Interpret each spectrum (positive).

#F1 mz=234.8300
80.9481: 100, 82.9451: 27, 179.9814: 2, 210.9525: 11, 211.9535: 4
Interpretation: Reads as inorganic or metal-containing ion. Estimated probability 0.80. Elutes at 0.3 min.

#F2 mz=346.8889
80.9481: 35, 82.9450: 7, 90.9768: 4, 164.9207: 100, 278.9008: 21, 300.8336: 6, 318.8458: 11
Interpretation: Reads as inorganic or metal-containing ion. Estimated probability 0.80. Elutes at 0.4 min.

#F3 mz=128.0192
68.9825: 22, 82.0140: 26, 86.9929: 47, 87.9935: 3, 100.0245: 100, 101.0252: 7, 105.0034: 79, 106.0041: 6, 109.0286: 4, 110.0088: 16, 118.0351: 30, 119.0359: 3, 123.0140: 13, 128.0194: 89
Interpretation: Reads as magnesium adduct ion (MgC3H6NO3+). Estimated probability 0.73. Elutes at 0.2 min.

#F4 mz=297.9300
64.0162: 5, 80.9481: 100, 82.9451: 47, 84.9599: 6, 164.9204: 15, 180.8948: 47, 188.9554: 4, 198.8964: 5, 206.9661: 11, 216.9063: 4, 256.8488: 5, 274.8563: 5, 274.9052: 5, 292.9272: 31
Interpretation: Reads as inorganic or metal-containing ion. Estimated probability 0.80. Elutes at 0.4 min.

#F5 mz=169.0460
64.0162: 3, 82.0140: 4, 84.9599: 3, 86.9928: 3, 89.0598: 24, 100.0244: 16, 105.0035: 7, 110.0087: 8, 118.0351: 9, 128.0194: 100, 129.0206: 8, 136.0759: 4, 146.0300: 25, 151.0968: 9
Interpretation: Reads as magnesium adduct ion (MgC5H9N2O3+). A better scan would help confirm this. Estimated probability 0.91. Elutes at 0.4 min.

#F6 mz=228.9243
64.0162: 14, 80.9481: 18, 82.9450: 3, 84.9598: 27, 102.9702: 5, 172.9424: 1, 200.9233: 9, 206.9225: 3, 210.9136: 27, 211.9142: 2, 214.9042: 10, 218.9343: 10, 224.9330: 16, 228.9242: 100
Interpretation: Reads as inorganic or metal-containing ion. Estimated probability 0.80. Elutes at 0.3 min.

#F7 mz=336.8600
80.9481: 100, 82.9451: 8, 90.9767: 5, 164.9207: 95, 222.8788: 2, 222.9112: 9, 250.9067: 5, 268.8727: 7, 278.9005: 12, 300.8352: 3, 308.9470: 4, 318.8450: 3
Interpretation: Reads as inorganic or metal-containing ion. Estimated probability 0.80. Elutes at 0.4 min.

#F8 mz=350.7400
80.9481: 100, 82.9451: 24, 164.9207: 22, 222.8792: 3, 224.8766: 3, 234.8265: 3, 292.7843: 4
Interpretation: Reads as inorganic or metal-containing ion. Estimated probability 0.80. Elutes at 0.3 min.

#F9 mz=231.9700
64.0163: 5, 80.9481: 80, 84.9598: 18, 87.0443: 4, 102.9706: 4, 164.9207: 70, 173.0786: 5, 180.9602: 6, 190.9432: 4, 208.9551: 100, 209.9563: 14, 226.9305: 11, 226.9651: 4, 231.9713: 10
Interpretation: Reads as inorganic or metal-containing ion. Estimated probability 0.80. Elutes at 0.4 min.

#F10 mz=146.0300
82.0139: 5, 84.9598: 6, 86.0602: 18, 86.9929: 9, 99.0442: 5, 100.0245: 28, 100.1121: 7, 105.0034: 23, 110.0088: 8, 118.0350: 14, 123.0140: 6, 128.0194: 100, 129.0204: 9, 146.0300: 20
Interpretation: Reads as magnesium adduct ion (MgC3H8NO4+). Estimated probability 0.95. Elutes at 0.4 min.

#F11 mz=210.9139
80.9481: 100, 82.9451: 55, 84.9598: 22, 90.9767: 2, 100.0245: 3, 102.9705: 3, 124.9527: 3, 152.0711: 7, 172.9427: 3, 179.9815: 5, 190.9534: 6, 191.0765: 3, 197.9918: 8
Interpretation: Reads as inorganic or metal-containing ion. Estimated probability 0.80. Elutes at 0.4 min.

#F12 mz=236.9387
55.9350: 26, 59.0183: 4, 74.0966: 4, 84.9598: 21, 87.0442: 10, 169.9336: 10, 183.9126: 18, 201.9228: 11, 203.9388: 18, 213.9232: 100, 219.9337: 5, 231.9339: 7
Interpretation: Reads as inorganic or metal-containing ion. Estimated probability 0.80. Elutes at 0.2 min.

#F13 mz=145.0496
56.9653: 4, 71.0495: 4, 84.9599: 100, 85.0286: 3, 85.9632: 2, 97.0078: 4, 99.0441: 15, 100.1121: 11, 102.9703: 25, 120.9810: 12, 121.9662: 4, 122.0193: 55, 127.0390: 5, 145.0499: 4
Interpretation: Best ion formula, uncertain: C6H9O4+. Much of the strong signal is not assigned to this ion. Elutes at 0.2 min.

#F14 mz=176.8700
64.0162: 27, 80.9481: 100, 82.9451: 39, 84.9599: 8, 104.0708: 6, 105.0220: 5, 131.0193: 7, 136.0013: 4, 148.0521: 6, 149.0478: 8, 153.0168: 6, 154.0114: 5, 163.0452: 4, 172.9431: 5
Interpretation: Reads as inorganic or metal-containing ion. A better scan would help confirm this. Estimated probability 0.78. Elutes at 0.3 min.

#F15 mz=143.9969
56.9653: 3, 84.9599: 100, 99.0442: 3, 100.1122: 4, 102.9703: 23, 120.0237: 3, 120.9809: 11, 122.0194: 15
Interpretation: Reads as inorganic or metal-containing ion. Estimated probability 0.80. Elutes at 0.1 min.

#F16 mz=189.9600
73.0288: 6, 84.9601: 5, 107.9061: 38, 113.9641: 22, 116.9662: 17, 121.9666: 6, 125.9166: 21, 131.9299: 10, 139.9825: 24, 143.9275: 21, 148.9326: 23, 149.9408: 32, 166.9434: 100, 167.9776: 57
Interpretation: Reads as inorganic or metal-containing ion. Estimated probability 0.80. Elutes at 0.1 min.

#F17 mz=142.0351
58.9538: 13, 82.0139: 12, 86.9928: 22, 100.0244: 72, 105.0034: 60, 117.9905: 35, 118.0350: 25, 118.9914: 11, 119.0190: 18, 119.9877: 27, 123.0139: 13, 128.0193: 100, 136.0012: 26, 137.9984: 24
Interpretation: Reads as magnesium adduct ion (MgC4H8NO3+). Estimated probability 0.70. Elutes at 0.3 min.

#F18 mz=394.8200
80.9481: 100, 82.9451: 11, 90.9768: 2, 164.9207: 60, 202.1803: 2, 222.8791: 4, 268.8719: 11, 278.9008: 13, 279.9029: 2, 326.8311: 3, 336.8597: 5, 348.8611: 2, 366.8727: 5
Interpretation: Reads as inorganic or metal-containing ion. Estimated probability 0.80. Elutes at 0.3 min.

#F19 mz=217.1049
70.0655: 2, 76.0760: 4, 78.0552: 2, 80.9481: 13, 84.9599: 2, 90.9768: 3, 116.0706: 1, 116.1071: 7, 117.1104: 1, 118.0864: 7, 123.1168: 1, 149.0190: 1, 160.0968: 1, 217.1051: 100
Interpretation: Best ion formula, uncertain: C9H14N4NaO+. A better scan would help confirm this. Elutes at 0.4 min.

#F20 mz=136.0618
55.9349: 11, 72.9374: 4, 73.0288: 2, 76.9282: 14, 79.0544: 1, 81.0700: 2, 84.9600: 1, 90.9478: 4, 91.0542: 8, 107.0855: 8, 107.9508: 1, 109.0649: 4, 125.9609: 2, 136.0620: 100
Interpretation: Composition C5H6N5+; not identified further. A better scan would help confirm this. Elutes at 0.1 min.

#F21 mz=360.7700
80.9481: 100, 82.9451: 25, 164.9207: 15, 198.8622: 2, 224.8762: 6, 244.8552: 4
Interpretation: Reads as inorganic or metal-containing ion. Estimated probability 0.80. Elutes at 0.3 min.

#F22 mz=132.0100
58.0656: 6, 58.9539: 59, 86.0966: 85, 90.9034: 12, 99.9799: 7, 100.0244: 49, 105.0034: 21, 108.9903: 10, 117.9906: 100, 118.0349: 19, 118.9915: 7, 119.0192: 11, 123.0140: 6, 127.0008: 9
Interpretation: No annotation. Elutes at 0.3 min.

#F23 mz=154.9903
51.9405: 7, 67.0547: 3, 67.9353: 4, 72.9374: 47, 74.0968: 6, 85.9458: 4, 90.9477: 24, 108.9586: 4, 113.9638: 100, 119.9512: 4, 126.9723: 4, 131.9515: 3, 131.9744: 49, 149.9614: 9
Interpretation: Reads as inorganic or metal-containing ion. Estimated probability 0.80. Elutes at 0.2 min.

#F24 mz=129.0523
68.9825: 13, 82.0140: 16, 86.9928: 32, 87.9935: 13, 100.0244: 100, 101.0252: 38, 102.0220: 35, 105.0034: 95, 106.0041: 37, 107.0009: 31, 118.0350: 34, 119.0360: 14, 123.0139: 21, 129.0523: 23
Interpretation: Composition C4H10NaO3+; not identified further. This ion alone may not settle the call. Much of the strong signal is not assigned to this ion. Elutes at 0.3 min.

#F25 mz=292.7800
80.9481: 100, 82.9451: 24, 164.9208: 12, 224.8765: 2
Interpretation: Reads as inorganic or metal-containing ion. Estimated probability 0.80. Elutes at 0.3 min.

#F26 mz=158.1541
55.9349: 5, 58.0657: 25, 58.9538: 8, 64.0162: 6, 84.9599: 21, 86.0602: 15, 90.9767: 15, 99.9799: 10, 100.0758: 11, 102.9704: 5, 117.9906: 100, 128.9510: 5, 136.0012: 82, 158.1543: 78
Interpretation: Best ion formula, uncertain: C9H20NO+. Much of the strong signal is not assigned to this ion. Elutes at 0.4 min.

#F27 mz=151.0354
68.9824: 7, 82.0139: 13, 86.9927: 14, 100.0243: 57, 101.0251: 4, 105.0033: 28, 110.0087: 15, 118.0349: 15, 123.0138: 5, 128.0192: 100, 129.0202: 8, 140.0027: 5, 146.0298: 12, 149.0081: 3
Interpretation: Reads as magnesium adduct ion (MgC5H7N2O2+). Estimated probability 0.79. Elutes at 0.2 min.

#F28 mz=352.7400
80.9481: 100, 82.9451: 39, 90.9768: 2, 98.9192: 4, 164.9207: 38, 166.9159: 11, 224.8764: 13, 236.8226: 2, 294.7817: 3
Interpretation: Reads as inorganic or metal-containing ion. Estimated probability 0.80. Elutes at 0.3 min.

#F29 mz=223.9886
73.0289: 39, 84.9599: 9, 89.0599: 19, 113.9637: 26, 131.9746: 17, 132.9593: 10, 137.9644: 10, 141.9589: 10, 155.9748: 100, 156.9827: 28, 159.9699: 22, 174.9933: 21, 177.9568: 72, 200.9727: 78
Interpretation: Reads as inorganic or metal-containing ion. Estimated probability 0.80. Elutes at 0.2 min.

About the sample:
Source given for the study: environmental samples
Instrument: Q Exactive
Preparation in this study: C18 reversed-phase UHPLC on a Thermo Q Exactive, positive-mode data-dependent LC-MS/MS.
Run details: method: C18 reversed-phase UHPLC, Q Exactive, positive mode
Title: EMP 500 Metabolomics
Accession: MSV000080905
